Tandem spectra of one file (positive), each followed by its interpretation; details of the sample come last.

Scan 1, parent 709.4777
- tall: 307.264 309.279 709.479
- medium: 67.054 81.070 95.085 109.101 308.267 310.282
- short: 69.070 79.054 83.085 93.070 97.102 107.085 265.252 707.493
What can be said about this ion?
Low-mass fragments fit 83.085 C6H11+, 69.070 C5H9+. Retention 25.0 min.

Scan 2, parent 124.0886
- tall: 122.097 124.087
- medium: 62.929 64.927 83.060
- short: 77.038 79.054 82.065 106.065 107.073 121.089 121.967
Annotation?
Ion formula probably C6H10N3+. Retention 25.0 min.

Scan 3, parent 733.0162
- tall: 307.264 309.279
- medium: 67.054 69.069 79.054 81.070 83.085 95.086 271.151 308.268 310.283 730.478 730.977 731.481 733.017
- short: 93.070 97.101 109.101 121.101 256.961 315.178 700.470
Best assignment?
Low-mass fragments fit 83.085 C6H11+, 69.069 C5H9+. Retention 25.1 min.

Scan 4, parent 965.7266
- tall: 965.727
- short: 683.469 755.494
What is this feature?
Tentatively CCCCCCCCC=CCCCCCCCC(=O)OCCOCCOCCOCCOCCOCCOCCOCCOCCOC(=O)CCCCCCCC=CCCCCCCCC or a related isomer (C54H102O12, [M+Na]+). This scan alone may not settle the call. Confidence 0.67. Retention 25.2 min.
Possible structures for C54H102O12 [M+Na]+ (probability): 0.67 CCCCCCCCC=CCCCCCCCC(=O)OCCOCCOCCOCCOCCOCCOCCOCCOCCOC(=O)CCCCCCCC=CCCCCCCCC; 0.33 other
Annotated peaks: m/z 755.494 C39H72NaO12+; m/z 965.727 precursor

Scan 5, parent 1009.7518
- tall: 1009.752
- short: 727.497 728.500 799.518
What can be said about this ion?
Likely formula C56H106O13 ([M+Na]+, ion C56H106NaO13+). This scan alone may not settle the call. Confidence 0.70. Retention 25.2 min.
Possible structures for C56H106O13 [M+Na]+ (probability): 0.13 CCCCCCCCC=CCCCCCCCC(=O)OCCOCCOCCOCCOCCOCCOCCOCCOCCOCCOC(=O)CCCCCCCC=CCCCCCCCC (in silico); 0.87 other
Annotated peaks: m/z 799.518 C41H76NaO13+; m/z 1009.752 precursor

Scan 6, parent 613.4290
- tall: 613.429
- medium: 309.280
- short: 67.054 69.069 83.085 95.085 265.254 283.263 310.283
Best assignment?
Likely formula C32H62O9 ([M+Na]+, ion C32H62NaO9+). Confidence 0.78. Retention 25.5 min.
Possible structures for C32H62O9 [M+Na]+ (probability): 0.20 CCCCCCCCC=CCCCCCCCC(=O)OCCOCCOCCOCCOCCOCCOCCO (in silico); 0.80 other
Annotated peaks: m/z 67.054 C5H7+; m/z 69.069 C5H9+; m/z 95.085 C7H11+; m/z 265.254 C18H33O+; m/z 613.429 precursor

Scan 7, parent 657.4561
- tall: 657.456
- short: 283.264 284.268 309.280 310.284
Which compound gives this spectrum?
Likely CCCCCCCCC=CCCCCCCCC(=O)OCCOCCOCCOCCOCCOCCOCCOCCO or a close isomer (C34H66O10, [M+Na]+). Confidence 0.71. Retention 25.8 min.
Possible structures for C34H66O10 [M+Na]+ (probability): 0.71 CCCCCCCCC=CCCCCCCCC(=O)OCCOCCOCCOCCOCCOCCOCCOCCO; 0.29 other
Annotated peaks: m/z 283.264 C18H35O2+; m/z 309.280 C20H37O2+; m/z 657.456 precursor

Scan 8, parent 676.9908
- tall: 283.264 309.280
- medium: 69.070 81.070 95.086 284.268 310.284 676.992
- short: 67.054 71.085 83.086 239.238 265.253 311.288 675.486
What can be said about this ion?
Low-mass fragments fit 95.086 C7H11+, 69.070 C5H9+. Retention 26.0 min.

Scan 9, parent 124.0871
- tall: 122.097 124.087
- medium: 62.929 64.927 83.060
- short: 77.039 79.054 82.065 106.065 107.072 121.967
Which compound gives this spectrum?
Ion formula probably C6H10N3+. This spectrum alone may not be enough to confirm it. Retention 26.3 min.

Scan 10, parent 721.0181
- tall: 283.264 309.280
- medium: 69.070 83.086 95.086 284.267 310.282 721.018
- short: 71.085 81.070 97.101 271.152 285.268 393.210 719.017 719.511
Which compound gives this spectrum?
Low-mass fragments fit 95.086 C7H11+, 83.086 C6H11+, 69.070 C5H9+. Retention 26.4 min.

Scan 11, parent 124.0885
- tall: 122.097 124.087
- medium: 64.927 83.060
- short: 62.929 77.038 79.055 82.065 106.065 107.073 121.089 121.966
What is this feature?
Ion formula probably C6H10N3+. Retention 26.5 min.

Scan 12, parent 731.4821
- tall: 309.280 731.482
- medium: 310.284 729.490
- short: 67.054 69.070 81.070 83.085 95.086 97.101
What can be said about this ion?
Ranked ion formulas (unconfirmed): C39H72O10P+ (94% of fragment height). Retention 26.5 min.

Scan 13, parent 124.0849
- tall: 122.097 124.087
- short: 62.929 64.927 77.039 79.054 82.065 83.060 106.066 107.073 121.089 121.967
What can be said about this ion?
Not annotated. Retention 26.5 min.

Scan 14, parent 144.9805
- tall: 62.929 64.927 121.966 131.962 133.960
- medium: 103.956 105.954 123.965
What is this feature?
Reads as inorganic or metal-containing ion. Confidence 0.80. Retention 26.5 min.

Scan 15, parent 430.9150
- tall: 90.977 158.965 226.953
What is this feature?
Reads as inorganic or metal-containing ion. Confidence 0.80. Retention 27.4 min.

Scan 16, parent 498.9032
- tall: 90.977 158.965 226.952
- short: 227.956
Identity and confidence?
Reads as salt cluster ion (C7H3O10F6Na6+). Confidence 0.96. Retention 27.4 min.

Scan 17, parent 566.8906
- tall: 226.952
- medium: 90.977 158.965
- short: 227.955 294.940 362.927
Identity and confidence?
Reads as inorganic or metal-containing ion. Confidence 0.80. Retention 27.4 min.

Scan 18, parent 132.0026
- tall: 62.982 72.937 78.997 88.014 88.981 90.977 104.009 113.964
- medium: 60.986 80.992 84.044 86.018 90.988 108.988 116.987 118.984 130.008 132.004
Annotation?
Precursor loses CO to 104.009, CO2 to 88.014. Retention 27.8 min.

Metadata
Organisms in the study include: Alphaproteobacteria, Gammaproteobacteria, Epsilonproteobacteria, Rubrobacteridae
Acquired on: maXis
Sample metadata: material: bacterial cells; extract: acetone extract of biomass; method: C18 reversed phase, positive ESI, maXis QToF
Project: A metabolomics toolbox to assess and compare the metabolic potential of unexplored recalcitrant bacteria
Keywords: recalcitrant bacteria, marine bacteria, soil bacteria, novel bacteria species
Repository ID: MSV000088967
